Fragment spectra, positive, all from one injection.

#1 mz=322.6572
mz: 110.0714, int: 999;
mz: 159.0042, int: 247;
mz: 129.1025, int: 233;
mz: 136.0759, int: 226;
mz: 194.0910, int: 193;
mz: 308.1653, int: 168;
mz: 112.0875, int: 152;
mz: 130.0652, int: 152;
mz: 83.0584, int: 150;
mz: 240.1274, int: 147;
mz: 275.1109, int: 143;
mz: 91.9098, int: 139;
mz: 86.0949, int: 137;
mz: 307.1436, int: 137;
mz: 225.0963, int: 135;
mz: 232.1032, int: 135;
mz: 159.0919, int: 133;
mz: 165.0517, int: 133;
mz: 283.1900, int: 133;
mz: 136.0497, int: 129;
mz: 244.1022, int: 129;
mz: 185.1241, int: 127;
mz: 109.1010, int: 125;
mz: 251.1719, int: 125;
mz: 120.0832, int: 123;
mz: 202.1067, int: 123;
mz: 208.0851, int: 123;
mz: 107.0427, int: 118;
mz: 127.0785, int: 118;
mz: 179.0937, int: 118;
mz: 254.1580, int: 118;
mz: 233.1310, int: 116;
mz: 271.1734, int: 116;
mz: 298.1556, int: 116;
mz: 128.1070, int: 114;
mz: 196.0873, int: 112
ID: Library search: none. No formula scored well. Small ions: 109.1010 C8H13+. Elutes at 3.0 min.

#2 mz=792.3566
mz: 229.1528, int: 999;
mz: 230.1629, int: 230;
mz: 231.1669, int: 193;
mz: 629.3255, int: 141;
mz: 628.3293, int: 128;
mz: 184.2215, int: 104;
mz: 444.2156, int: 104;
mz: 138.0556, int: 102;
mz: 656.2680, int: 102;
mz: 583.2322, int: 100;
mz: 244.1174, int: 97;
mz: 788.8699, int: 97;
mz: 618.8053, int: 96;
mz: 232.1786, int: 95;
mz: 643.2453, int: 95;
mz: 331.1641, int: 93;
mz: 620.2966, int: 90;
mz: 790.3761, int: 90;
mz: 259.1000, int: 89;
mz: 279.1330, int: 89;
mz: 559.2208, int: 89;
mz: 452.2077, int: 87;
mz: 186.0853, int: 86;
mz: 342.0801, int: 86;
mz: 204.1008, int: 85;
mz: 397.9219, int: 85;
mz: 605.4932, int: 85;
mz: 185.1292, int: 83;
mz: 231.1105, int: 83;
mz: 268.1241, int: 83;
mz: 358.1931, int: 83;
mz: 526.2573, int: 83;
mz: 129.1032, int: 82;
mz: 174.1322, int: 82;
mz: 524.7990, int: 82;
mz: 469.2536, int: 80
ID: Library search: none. No formula scored well. Small ions: 138.0556 C7H8NO2+, 129.1032 C6H13N2O+. Elutes at 3.9 min.

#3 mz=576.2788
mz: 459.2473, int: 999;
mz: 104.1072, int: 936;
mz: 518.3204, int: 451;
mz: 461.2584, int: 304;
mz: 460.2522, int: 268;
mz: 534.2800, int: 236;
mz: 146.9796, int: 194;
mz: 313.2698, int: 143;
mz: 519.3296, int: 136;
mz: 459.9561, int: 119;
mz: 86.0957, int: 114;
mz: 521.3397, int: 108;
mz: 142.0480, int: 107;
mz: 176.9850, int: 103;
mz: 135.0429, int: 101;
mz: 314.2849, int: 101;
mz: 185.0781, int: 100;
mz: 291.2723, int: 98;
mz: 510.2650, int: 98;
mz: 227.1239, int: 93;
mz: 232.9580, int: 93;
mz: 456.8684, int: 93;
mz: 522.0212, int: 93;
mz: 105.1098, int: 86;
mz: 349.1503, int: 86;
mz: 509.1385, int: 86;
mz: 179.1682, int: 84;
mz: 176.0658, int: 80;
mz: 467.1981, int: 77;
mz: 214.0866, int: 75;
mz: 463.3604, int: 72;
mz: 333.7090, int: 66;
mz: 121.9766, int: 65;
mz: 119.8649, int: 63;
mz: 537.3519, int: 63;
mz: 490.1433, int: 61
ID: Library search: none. No formula scored well. Small ions: 104.1072 C5H14NO+, 86.0957 C5H12N+. Possible markers: 104.1072 (choline). Elutes at 6.7 min.

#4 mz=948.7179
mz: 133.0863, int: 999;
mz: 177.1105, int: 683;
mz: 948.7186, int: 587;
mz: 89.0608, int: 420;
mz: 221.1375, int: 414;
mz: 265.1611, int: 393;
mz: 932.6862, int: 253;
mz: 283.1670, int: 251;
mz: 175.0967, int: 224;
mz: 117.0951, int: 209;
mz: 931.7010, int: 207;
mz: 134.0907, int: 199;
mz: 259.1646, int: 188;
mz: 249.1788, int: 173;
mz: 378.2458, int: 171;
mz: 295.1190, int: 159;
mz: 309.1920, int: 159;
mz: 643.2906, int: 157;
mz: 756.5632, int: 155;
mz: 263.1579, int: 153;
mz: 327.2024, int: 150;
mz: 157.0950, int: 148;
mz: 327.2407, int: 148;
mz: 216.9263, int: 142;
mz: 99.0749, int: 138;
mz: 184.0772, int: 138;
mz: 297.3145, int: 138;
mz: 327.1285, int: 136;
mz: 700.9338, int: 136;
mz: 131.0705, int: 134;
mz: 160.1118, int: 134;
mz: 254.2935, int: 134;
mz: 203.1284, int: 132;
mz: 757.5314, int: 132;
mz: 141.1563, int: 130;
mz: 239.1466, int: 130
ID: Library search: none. No formula scored well. Small ions: 160.1118 C11H14N+, 133.0863 C6H13O3+, 89.0608 C4H9O2+. Possible markers: 133.0863 (polyethylene glycol unit), 89.0608 (polyethylene glycol unit). Elutes at 9.7 min.

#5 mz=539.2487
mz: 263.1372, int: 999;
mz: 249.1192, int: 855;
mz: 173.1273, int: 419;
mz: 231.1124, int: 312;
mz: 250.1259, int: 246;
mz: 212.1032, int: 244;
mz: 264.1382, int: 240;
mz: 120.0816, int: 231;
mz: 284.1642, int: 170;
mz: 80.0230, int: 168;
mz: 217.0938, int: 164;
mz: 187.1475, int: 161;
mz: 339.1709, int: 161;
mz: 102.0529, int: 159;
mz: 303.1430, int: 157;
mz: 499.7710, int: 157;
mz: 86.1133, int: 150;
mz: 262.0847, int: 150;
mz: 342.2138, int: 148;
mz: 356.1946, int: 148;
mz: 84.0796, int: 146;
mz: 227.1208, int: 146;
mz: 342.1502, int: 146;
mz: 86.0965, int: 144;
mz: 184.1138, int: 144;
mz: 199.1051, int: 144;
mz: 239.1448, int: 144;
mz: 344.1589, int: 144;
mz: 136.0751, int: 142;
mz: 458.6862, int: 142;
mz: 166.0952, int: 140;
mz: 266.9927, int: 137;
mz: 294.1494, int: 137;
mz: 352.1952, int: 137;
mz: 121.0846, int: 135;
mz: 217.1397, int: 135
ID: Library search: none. No formula scored well. Small ions: 120.0816 C8H10N+, 86.0965 C5H12N+, 84.0796 C5H10N+. Possible markers: 120.0816 (phenylalanine immonium). Elutes at 4.1 min.

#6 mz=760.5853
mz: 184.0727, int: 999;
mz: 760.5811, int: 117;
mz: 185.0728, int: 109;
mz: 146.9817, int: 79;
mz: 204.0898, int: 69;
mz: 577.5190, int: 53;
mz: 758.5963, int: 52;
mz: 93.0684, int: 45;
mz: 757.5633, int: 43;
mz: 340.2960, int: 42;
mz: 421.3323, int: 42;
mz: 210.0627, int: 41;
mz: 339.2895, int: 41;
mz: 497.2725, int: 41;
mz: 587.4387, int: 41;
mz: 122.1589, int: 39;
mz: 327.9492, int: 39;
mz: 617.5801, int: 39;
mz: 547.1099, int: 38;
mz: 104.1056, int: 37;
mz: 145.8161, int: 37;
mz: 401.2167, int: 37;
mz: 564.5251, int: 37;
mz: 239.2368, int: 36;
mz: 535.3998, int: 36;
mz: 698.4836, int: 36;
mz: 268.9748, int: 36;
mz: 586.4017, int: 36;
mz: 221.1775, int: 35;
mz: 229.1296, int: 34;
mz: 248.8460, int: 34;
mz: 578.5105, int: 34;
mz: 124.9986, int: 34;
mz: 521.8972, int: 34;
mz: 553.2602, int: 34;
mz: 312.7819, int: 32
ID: Likely formula C42H82NO8P ([M+H]+, ion C42H83NO8P+). Estimated probability 0.92. Elutes at 8.8 min.
Fragment ions: 760.5811 = precursor; 577.5190 = C37H69O4+; 421.3323 = C26H45O4+; 339.2895 = C21H39O3+; 184.0727 = C5H15NO4P+

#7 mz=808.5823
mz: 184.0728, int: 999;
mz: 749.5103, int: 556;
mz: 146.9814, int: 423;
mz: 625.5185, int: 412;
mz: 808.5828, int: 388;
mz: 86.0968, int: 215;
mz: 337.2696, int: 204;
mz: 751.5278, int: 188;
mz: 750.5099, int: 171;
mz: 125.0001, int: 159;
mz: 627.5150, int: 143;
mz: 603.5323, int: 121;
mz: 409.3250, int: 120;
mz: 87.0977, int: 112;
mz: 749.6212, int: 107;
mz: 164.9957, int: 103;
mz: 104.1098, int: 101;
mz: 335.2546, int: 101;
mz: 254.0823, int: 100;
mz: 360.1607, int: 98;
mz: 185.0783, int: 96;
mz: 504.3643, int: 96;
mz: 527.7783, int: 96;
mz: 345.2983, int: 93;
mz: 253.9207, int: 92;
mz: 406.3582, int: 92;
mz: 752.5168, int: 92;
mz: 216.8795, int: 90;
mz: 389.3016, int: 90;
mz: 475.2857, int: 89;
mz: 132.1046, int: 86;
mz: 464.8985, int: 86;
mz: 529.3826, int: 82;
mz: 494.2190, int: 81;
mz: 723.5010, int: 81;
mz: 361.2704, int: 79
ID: Likely formula C46H82NO8P ([M+H]+, ion C46H83NO8P+). Estimated probability 0.74. Elutes at 9.6 min.
Fragment ions: 808.5828 = precursor; 752.5168 = C42H75NO8P+ (loss of C4H8); 751.5278 = C43H76O8P+ (loss of C3H7N); 750.5099 = C42H73NO8P+ (loss of C4H10); 749.5103 = C43H74O8P+ (loss of C3H9N); 603.5323 = C39H71O4+; 360.1607 = C23H22NO3+; 345.2983 = C20H41O4+; 254.0823 = C15H12NO3+; 184.0728 = C5H15NO4P+; 164.9957 = C4H6O5P+; 125.0001 = C2H6O4P+; 86.0968 = C5H12N+

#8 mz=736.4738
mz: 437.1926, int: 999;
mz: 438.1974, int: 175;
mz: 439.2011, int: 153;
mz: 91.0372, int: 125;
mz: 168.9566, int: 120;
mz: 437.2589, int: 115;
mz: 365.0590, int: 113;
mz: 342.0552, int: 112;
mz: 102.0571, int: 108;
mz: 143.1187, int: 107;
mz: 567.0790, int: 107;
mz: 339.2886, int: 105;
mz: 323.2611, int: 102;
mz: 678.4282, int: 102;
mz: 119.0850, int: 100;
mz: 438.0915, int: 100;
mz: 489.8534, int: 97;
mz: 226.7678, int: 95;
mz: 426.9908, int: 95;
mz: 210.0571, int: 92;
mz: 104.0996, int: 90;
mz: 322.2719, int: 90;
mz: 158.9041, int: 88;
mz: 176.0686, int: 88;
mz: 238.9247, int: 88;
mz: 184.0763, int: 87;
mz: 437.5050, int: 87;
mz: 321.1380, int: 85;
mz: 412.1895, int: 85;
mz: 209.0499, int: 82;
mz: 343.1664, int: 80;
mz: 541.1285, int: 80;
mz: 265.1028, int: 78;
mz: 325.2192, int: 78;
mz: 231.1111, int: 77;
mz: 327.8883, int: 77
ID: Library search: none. No formula scored well. Small ions: 143.1187 C7H15N2O+, 119.0850 C9H11+. Elutes at 6.4 min.

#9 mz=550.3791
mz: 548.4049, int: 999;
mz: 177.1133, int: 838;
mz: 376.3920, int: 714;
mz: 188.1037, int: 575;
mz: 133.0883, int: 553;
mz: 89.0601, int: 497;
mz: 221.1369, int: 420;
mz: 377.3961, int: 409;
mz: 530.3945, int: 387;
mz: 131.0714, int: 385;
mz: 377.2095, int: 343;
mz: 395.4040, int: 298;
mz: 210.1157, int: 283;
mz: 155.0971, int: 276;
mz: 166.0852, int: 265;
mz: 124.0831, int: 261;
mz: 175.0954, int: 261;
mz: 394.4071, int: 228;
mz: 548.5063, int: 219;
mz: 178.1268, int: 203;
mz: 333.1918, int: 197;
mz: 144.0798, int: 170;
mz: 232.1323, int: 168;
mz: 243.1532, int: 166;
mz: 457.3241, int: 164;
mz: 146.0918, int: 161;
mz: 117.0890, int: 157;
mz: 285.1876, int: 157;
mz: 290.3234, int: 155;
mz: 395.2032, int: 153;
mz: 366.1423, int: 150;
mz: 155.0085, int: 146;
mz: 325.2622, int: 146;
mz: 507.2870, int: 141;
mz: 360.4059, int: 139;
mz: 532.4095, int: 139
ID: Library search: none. No formula scored well. Small ions: 146.0918 C5H12N3O2+, 89.0601 C4H9O2+. Possible markers: 89.0601 (polyethylene glycol unit). Elutes at 9.2 min.

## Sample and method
Species: Homo sapiens
Instrument: maXis
Sample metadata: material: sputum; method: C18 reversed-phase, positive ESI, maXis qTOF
Title: Cross Sectional CF Sputum Samples
Accession: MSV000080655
